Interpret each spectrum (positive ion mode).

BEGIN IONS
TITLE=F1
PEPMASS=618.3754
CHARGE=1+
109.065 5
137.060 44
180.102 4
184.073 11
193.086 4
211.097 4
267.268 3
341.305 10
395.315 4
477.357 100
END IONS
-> No annotation. Retention 1406 s.

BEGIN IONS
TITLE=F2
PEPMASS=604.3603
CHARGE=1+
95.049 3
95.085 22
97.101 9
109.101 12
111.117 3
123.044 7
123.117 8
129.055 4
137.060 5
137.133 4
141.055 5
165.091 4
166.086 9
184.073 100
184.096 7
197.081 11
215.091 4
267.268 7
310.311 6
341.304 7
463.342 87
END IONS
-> Low-mass fragments fit 141.055 C7H9O3+, 123.117 C9H15+, 109.101 C8H13+, 97.101 C7H13+, 95.085 C7H11+. Retention 1412 s.

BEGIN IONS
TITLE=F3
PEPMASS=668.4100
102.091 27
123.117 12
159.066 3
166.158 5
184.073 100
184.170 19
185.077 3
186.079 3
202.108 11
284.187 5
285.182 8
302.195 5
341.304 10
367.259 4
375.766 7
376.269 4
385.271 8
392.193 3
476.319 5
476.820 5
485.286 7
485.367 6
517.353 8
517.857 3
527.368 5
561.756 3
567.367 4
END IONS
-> Low-mass fragments fit 123.117 C9H15+. Retention 1420 s.

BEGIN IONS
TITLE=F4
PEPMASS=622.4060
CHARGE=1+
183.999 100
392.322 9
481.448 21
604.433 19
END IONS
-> No annotation. Retention 1427 s.

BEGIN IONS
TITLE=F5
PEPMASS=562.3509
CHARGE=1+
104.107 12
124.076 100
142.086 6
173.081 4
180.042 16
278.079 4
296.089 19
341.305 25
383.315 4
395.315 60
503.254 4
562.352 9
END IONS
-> Low-mass fragments fit 142.086 C7H12NO2+, 104.107 C5H14NO+. Retention 1453 s.

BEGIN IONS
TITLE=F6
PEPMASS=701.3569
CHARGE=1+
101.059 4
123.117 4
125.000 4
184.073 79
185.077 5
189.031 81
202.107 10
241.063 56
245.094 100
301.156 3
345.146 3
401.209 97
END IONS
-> No confident match or formula. Retention 1473 s.

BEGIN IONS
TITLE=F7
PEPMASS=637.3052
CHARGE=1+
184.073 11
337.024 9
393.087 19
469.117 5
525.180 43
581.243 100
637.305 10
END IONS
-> Not annotated. Retention 1478 s.

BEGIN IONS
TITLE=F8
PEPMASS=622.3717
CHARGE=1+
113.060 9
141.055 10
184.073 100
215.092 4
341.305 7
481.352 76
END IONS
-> Low-mass fragments fit 141.055 C7H9O3+. Retention 1498 s.

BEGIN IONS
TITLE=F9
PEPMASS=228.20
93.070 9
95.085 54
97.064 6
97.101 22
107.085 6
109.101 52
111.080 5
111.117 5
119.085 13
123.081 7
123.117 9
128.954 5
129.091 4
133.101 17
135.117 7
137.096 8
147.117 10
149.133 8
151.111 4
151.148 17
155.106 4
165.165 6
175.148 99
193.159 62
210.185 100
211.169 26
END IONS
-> No annotation. Retention 1680 s.

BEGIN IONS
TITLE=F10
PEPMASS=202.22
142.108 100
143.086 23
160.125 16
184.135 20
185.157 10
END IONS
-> Not annotated. Retention 1999 s.

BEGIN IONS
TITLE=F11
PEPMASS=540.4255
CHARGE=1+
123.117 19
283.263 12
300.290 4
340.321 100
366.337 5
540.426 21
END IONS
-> Low-mass fragments fit 123.117 C9H15+. Retention 2020 s.

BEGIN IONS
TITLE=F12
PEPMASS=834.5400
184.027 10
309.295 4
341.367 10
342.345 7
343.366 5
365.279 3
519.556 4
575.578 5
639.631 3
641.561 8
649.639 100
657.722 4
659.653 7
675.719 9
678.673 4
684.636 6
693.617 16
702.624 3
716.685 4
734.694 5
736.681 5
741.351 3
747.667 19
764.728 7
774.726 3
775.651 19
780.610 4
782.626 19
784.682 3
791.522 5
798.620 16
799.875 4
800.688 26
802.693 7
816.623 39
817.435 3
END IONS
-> Best ion formula, uncertain: C43H79NO12P+. The selected precursor is its M+2 isotope peak. Retention 2028 s.

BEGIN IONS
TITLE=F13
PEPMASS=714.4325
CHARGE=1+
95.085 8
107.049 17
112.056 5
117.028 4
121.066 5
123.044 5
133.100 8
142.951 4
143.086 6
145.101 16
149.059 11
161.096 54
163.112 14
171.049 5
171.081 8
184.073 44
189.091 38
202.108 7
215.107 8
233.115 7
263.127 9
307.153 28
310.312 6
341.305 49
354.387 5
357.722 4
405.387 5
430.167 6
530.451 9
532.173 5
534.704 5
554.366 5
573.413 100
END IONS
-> Low-mass fragments fit 145.101 C11H13+, 143.086 C11H11+, 95.085 C7H11+. Retention 2034 s.

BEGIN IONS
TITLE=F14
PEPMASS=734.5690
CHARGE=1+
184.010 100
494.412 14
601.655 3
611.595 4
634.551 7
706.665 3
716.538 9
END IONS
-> No annotation. Retention 2055 s.

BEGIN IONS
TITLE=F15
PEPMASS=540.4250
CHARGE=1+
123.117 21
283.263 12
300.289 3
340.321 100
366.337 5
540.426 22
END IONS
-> Low-mass fragments fit 123.117 C9H15+. Retention 2077 s.

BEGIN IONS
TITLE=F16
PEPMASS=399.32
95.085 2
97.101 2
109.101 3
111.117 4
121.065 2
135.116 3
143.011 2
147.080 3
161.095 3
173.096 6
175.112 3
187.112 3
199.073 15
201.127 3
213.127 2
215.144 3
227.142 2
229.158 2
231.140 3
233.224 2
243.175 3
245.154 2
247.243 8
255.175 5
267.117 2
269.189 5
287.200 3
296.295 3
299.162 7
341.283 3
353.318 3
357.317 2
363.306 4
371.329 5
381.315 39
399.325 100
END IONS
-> Low-mass fragments fit 135.116 C10H15+, 121.065 C8H9O+, 111.117 C8H15+, 109.101 C8H13+, 97.101 C7H13+, 95.085 C7H11+. Retention 2083 s.

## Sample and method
Source: Papio anubis
Mass spectrometer: LTQ Orbitrap Velos (Thermo Scientific)
Study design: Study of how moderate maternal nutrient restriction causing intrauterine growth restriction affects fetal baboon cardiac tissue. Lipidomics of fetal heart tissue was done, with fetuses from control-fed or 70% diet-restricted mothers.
Sample metadata: material: fetal cardiac tissue
Title: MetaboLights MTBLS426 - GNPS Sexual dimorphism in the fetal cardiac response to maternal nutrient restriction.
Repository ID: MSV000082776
